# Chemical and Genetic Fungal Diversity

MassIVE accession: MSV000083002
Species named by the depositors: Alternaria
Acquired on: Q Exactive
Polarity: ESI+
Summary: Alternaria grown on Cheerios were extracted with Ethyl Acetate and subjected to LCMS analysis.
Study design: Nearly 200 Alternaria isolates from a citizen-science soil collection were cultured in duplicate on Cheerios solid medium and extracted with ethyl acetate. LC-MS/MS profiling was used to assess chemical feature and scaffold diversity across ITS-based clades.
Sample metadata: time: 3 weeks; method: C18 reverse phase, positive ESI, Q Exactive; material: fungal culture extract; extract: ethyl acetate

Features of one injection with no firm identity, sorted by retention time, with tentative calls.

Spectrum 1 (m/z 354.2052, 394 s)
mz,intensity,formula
95.085,6,C7H11+
107.049,49,C7H7O+
121.101,6,C9H13+
123.117,8,C9H15+
126.055,6,C6H8NO2+
137.132,6,C10H17+
149.132,16,C11H17+
178.086,6,C10H12NO2+
192.101,27,C11H14NO2+
206.081,8,C11H12NO3+
216.065,28,C12H10NO3+
217.068,34,
230.081,14,C13H12NO3+
231.084,21,
232.098,7,
245.099,6,
248.164,15,C15H22NO2+
283.115,10,
296.127,6,C18H18NO3+ (loss of C4H10)
297.131,29,
298.142,16,C18H20NO3+ (loss of C4H8)
354.204,100,C22H28NO3+ (precursor)
Which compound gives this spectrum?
Tentative composition C22H28NO3+. This ion alone may not settle the call.

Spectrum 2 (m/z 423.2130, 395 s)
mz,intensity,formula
162.028,1,
176.044,1,
205.086,3,C12H13O3+
207.101,5,C12H15O3+
228.075,1,
241.083,1,
265.084,1,
285.109,4,C15H18NaO4+
299.125,2,C16H20NaO4+
305.114,9,C18H18NaO3+
306.118,1,
317.136,1,C16H22NaO5+
319.130,8,C19H20NaO3+
320.135,2,
321.145,1,C19H22NaO3+
331.151,5,C17H24NaO5+ (loss of C7H8)
332.155,1,
363.155,1,
391.187,25,C23H28NaO4+ (loss of CH4O)
392.190,4,
393.203,4,C23H30NaO4+ (loss of CH2O)
423.214,100,C24H32NaO5+ (precursor)
Identity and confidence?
Tentative composition C24H32NaO5+. This ion alone may not settle the call.

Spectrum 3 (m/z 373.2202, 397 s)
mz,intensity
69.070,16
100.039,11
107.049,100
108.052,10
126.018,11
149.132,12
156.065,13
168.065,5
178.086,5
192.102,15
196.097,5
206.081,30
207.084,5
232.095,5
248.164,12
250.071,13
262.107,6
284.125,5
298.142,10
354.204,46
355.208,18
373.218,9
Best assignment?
By mass alone: 168.065 C8H10NO3+, 156.065 C7H10NO3+, 149.132 C11H17+, 126.018 C5H4NO3+, 107.049 C7H7O+, 100.039 C4H6NO2+, 69.070 C5H9+. Formula: undetermined. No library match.

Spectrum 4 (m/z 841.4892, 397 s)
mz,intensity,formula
87.044,3,C4H7O2+
89.060,10,C4H9O2+
95.010,6,C3H4NaO2+
133.086,7,C6H13O3+
138.028,3,
141.052,6,C5H10NaO3+
169.047,10,C6H10NaO4+
185.042,19,C6H10NaO5+
189.075,6,C8H13O5+
199.057,9,C7H12NaO5+
211.057,5,C8H12NaO5+
227.052,9,C8H12NaO6+
243.047,47,C8H12NaO7+
244.052,3,
245.063,7,C8H14NaO7+
270.107,5,
369.188,3,C17H30NaO7+
437.286,6,C23H42NaO6+
495.292,17,C25H44NaO8+
593.364,6,C31H54NaO9+
637.427,3,C34H62NaO9+
841.488,100,C42H74NaO15+ (precursor)
What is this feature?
[M+Na]+ of C42H74O15; probably Roselipin 2B, CCC(C)CC(C)CC(C)C(OC1OC(COC(C)=O)C(O)C(O)C1O)C(C)C=C(C)C(O)C(C)C=C(C)C(O)C(C)C=C(C)C(=O)OCC(O)C(O)C(O)CO or a near isomer.
Possible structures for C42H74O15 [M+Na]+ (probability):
- Roselipin 2B, CCC(C)CC(C)CC(C)C(OC1OC(COC(C)=O)C(O)C(O)C1O)C(C)C=C(C)C(O)C(C)C=C(C)C(O)C(C)C=C(C)C(=O)OCC(O)C(O)C(O)CO: 0.73
- other: 0.27

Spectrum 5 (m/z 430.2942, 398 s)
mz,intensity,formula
85.065,12,C5H9O+
97.065,25,C6H9O+
109.065,9,C7H9O+
113.059,12,C6H9O2+
145.101,10,C11H13+
161.132,8,C12H17+
170.117,16,C9H16NO2+
173.132,13,C13H17+
182.117,13,C10H16NO2+
214.107,53,C10H16NO4+
253.195,8,C19H25+
269.189,100,C19H25O+
270.193,31,
271.205,19,C19H27O+
353.247,16,C24H33O2+ (loss of C2H7NO2)
354.250,7,
358.236,7,C22H32NO3+ (loss of C4H8O)
394.274,10,C26H36NO2+ (loss of 2 H2O)
411.288,25,
412.285,48,C26H38NO3+ (loss of H2O)
413.294,12,
430.300,22,
Best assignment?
Tentative composition C26H40NO4+.

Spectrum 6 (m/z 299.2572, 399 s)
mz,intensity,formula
55.054,34,C4H7+
57.070,27,C4H9+
67.054,38,C5H7+
69.070,86,C5H9+
81.070,67,C6H9+
83.085,91,C6H11+
95.085,78,C7H11+
97.065,28,C6H9O+
97.101,96,C7H13+
107.049,36,C7H7O+
109.101,48,C8H13+
111.117,41,C8H15+
121.101,38,C9H13+
123.117,24,C9H15+
135.117,28,C10H15+
149.132,25,C11H17+
194.117,27,
245.226,30,C18H29+ (loss of 3 H2O)
248.055,85,
263.236,39,C18H31O+ (loss of 2 H2O)
278.145,100,
282.111,24,
Identity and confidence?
The ion is C18H35O3+.
Possible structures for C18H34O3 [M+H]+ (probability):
- FA 18:1+1O, CCCCCCCCC1OC1CCCCCCCC(=O)O: 0.07
- other: 0.93

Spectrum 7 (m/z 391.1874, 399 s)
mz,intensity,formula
57.070,4,C4H9+
69.070,2,C5H9+
71.085,4,C5H11+
95.085,1,
107.085,1,
111.080,1,C7H11O+
121.101,1,
149.023,28,C8H5O3+
150.027,1,
167.033,3,C8H7O4+
194.081,1,
215.068,3,C11H12NaO3+
241.083,3,C13H14NaO3+
249.164,1,
285.109,2,C15H18NaO4+
289.143,1,
299.125,1,C16H20NaO4+ (loss of C7H8)
305.114,5,C18H18NaO3+ (loss of C5H10O)
306.121,2,
320.293,1,
373.174,4,
391.187,100,C23H28NaO4+ (precursor)
Best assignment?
Tentative composition C23H28NaO4+. This ion alone may not settle the call.

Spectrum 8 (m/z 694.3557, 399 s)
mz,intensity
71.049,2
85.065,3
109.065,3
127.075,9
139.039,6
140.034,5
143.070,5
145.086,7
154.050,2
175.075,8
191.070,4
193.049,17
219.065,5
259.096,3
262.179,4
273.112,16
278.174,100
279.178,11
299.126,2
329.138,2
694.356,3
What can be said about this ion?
By mass alone: 145.086 C7H13O3+, 140.034 C6H6NO3+, 139.039 C7H7O3+, 127.075 C7H11O2+. Ranked ion formulas (unconfirmed): C39H52NO10+ 0.23. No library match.

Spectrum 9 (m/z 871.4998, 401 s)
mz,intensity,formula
95.010,4,C3H4NaO2+
138.029,3,
139.036,3,C5H8NaO3+
141.052,6,C5H10NaO3+
169.047,10,C6H10NaO4+
185.042,18,C6H10NaO5+
199.057,8,C7H12NaO5+
211.057,6,C8H12NaO5+
227.052,9,C8H12NaO6+
243.047,41,C8H12NaO7+
244.052,3,
245.063,6,C8H14NaO7+
300.117,8,
301.124,3,C12H22NaO7+
352.142,3,
437.286,5,C23H42NaO6+
495.292,16,C25H44NaO8+
496.296,3,
593.367,7,
611.297,4,
667.436,3,C35H64NaO10+
871.499,100,C43H76NaO16+ (precursor)
Identity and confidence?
Tentative composition C43H76NaO16+.
Possible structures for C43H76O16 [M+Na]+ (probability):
- CCC(C)CC(C)CC(C)C(OC1OC(COC(C)=O)C(O)C(O)C1O)C(C)C=C(C)C(O)C(C)C=C(C)C(O)C(C)C=C(C)C(=O)OCC(O)C(O)C(O)C(O)CO: 0.11
- CCC(C)CC(C)CC(C)C(OC1OC(COC(C)=O)C(O)C(O)C1O)C(C)C=C(C)C(O)C(C)C=C(C)C(O)C(C)C=C(C)C(=O)OC(C(O)CO)C(O)C(O)CO: 0.07
- other: 0.82

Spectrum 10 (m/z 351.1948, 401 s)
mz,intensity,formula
83.049,21,C5H7O+
119.085,10,C9H11+
133.101,8,C10H13+
139.039,100,C7H7O3+
151.075,15,C9H11O2+
157.101,10,C12H13+
159.116,15,C12H15+
167.070,13,C9H11O3+
171.116,12,C13H15+
172.124,14,C13H16+•
179.070,23,C10H11O3+
183.116,8,C14H15+
185.132,11,C14H17+
193.085,8,C11H13O3+
197.132,32,C15H17+
198.139,13,C15H18+•
211.148,7,C16H19+
216.065,33,
230.081,21,
282.112,8,
296.127,23,
351.194,82,C23H27O3+ (precursor)
Annotation?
Tentative composition C23H27O3+.

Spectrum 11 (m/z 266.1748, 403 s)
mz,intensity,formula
69.070,47,C5H9+
95.085,13,C7H11+
100.039,59,C4H6NO2+
109.101,14,C8H13+
111.117,14,C8H15+
126.018,42,C5H4NO3+
126.055,15,C6H8NO2+
144.029,59,
149.132,16,C11H17+
154.050,15,C7H8NO3+
156.065,45,C7H10NO3+
167.143,12,C11H19O+ (loss of C4H5NO2)
168.065,20,C8H10NO3+ (loss of C7H14)
178.086,20,C10H12NO2+ (loss of C5H12O)
192.101,31,C11H14NO2+ (loss of C4H10O)
196.097,18,C10H14NO3+ (loss of C5H10)
225.112,14,
234.096,13,
247.096,16,
248.164,89,C15H22NO2+ (loss of H2O)
249.075,12,
266.175,100,C15H24NO3+ (precursor)
Annotation?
C15H24NO3+; most likely C15H23NO3 as [M+H]+. No structure assigned.

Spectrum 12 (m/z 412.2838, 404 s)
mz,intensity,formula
85.065,7,C5H9O+
95.085,7,C7H11+
109.101,7,C8H13+
143.085,10,C11H11+
145.101,8,C11H13+
170.117,16,C9H16NO2+
182.117,67,C10H16NO2+
196.096,10,C10H14NO3+
196.133,7,C11H18NO2+
213.163,15,C16H21+
214.107,100,
217.194,7,C16H25+
225.163,11,C17H21+
231.174,9,C16H23O+
255.231,9,C16H31O2+
269.189,47,C19H25O+
270.193,15,
271.205,9,C19H27O+
312.289,16,
384.289,8,C25H38NO2+ (loss of CO)
394.273,25,C26H36NO2+ (loss of H2O)
412.284,57,C26H38NO3+ (precursor)
What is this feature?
C26H38NO3+; most likely C26H37NO3 as [M+H]+. No structure assigned. Likely class: Prenol lipids.

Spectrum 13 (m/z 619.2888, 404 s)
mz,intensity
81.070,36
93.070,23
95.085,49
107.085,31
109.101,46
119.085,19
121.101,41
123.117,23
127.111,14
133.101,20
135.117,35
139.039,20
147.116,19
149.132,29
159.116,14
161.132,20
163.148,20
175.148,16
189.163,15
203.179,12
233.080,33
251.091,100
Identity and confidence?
Ranked ion formulas (unconfirmed): C36H43O9+ 0.57. Top candidate: [M+H]+ of C36H42O9. If C36H43O9+: fragment formulas: 251.091 C13H15O5+, 233.080 C13H13O4+, 203.179 C15H23+, 189.163 C14H21+, 175.148 C13H19+, 163.148 C12H19+, 161.132 C12H17+, 159.116 C12H15+, 149.132 C11H17+, 147.116 C11H15+, 139.039 C7H7O3+, 135.117 C10H15+, 133.101 C10H13+, 127.111 C8H15O+, 123.117 C9H15+, 121.101 C9H13+, 119.085 C9H11+, 109.101 C8H13+, 107.085 C8H11+, 95.085 C7H11+, 93.070 C7H9+, 81.070 C6H9+. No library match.

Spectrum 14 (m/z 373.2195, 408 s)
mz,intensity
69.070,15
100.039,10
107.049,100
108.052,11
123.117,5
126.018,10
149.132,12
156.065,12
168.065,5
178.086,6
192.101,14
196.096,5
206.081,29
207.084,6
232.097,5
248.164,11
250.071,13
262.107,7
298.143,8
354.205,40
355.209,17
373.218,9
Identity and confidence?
Tentative composition C22H30NO4+. What was isolated is the M+1 isotope of that ion.

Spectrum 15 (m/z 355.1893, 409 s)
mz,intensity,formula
83.049,24,C5H7O+
93.070,13,C7H9+
95.085,35,C7H11+
107.049,100,C7H7O+
107.085,16,C8H11+
109.101,15,C8H13+
111.080,14,C7H11O+
121.101,19,C9H13+
123.117,17,C9H15+
125.023,14,C6H5O3+
139.039,84,C7H7O3+
149.132,37,C11H17+
157.101,22,C12H13+
161.132,42,C12H17+
167.070,18,C9H11O3+
179.070,14,C10H11O3+
192.102,57,
206.081,17,
232.096,13,
248.164,31,
271.205,94,C19H27O+ (loss of C3O3)
298.143,29,
Best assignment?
Tentative composition C22H27O4+. This spectrum alone may not be enough to confirm it.

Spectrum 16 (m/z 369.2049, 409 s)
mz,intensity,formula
83.049,26,C5H7O+
107.049,21,C7H7O+
109.101,15,C8H13+
111.080,14,C7H11O+
119.085,15,C9H11+
136.075,18,
139.039,100,C7H7O3+
143.085,30,C11H11+
157.101,14,C12H13+
167.070,27,C9H11O3+
193.086,26,C11H13O3+
197.132,19,C15H17+
204.065,14,
216.065,26,
230.081,18,
235.132,16,C14H19O3+
248.055,25,
296.127,16,
297.148,46,C19H21O3+ (loss of C4H8O)
351.194,26,C23H27O3+ (loss of H2O)
352.190,75,
369.205,25,C23H29O4+ (precursor)
What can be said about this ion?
C23H29O4+; most likely C23H28O4 as [M+H]+. No structure assigned.

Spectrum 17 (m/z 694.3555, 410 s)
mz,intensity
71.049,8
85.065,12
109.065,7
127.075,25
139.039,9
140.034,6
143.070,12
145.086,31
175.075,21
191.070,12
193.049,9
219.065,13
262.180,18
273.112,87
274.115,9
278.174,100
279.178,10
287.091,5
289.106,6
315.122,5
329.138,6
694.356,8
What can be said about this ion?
By mass alone: 145.086 C7H13O3+, 143.070 C7H11O3+, 140.034 C6H6NO3+, 139.039 C7H7O3+, 127.075 C7H11O2+, 109.065 C7H9O+, 85.065 C5H9O+, 71.049 C4H7O+. Formula: undetermined. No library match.

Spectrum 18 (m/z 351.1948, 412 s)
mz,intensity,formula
83.049,19,C5H7O+
119.085,10,C9H11+
133.101,10,C10H13+
139.039,74,C7H7O3+
151.075,18,C9H11O2+
157.101,10,C12H13+
159.116,17,C12H15+
167.070,19,C9H11O3+
171.116,13,C13H15+
172.124,10,C13H16+•
173.132,9,C13H17+
179.070,20,C10H11O3+
183.116,9,C14H15+
185.132,12,C14H17+
193.086,9,C11H13O3+
197.132,42,C15H17+
198.139,17,C15H18+•
211.148,7,C16H19+
216.065,15,
230.081,11,
296.127,15,
351.195,100,C23H27O3+ (precursor)
What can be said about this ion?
Tentative composition C23H27O3+.

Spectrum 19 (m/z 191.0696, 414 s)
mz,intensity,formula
107.085,1,C8H11+ (loss of C3O3)
121.028,1,C7H5O2+ (loss of C4H6O)
121.101,1,
130.065,1,
131.085,1,
135.080,1,C9H11O+ (loss of C2O2)
145.101,1,
149.023,16,C8H5O3+ (loss of C3H6)
150.026,3,
150.054,1,
151.039,1,C8H7O3+ (loss of C3H4)
162.055,1,
163.075,1,
173.132,1,
174.055,10,
176.070,1,
191.070,100,C11H11O3+ (precursor)
Annotation?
The ion is C11H11O3+. This scan alone may not settle the call.
Possible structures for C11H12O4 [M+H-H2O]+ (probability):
- 2-propoxycarbonylbenzoic acid, CCCOC(=O)c1ccccc1C(=O)O: 0.36
- other: 0.64

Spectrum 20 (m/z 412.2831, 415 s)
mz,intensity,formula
95.085,7,C7H11+
97.065,5,C6H9O+
109.101,6,C8H13+
119.085,5,C9H11+
143.085,9,C11H11+
161.132,9,C12H17+
170.117,17,C9H16NO2+
182.117,70,C10H16NO2+
196.096,11,C10H14NO3+
196.133,8,C11H18NO2+
213.163,15,C16H21+
214.107,100,
215.110,7,
217.194,8,C16H25+
224.164,7,C13H22NO2+
225.163,10,C17H21+
231.174,9,C16H23O+
271.205,13,C19H27O+
384.289,9,C25H38NO2+ (loss of CO)
394.273,25,C26H36NO2+ (loss of H2O)
395.277,5,
412.283,55,C26H38NO3+ (precursor)
Which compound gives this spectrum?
The ion is C26H38NO3+. Likely class: Prenol lipids.

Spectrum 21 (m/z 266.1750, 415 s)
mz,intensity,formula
69.070,50,C5H9+
81.070,13,C6H9+
83.085,17,C6H11+
95.085,20,C7H11+
100.039,55,C4H6NO2+
109.101,16,C8H13+
111.117,15,C8H15+
123.117,13,C9H15+
126.018,44,C5H4NO3+
126.055,14,C6H8NO2+
144.029,56,
149.132,17,C11H17+
154.050,16,C7H8NO3+
156.065,45,C7H10NO3+
168.065,22,C8H10NO3+ (loss of C7H14)
178.086,20,C10H12NO2+ (loss of C5H12O)
192.102,31,C11H14NO2+ (loss of C4H10O)
196.096,18,C10H14NO3+ (loss of C5H10)
225.112,15,
247.096,19,
248.164,86,C15H22NO2+ (loss of H2O)
266.175,100,C15H24NO3+ (precursor)
What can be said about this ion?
C15H24NO3+; most likely C15H23NO3 as [M+H]+. No structure assigned.

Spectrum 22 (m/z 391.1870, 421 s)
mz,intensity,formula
57.070,3,C4H9+
69.070,1,
71.085,5,C5H11+
83.085,1,
95.085,1,
149.023,31,C8H5O3+
150.026,1,
167.034,4,C8H7O4+
189.051,1,C9H10NaO3+
194.081,1,
228.076,1,
233.080,4,C13H13O4+
251.091,5,
265.083,2,C15H14NaO3+
279.099,1,C16H16NaO3+
285.109,4,C15H18NaO4+
299.124,2,C16H20NaO4+ (loss of C7H8)
305.114,5,C18H18NaO3+ (loss of C5H10O)
306.120,1,
319.129,3,C19H20NaO3+ (loss of C4H8O)
373.204,4,
391.187,100,C23H28NaO4+ (precursor)
Identity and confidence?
Tentative composition C23H28NaO4+. This ion alone may not settle the call.
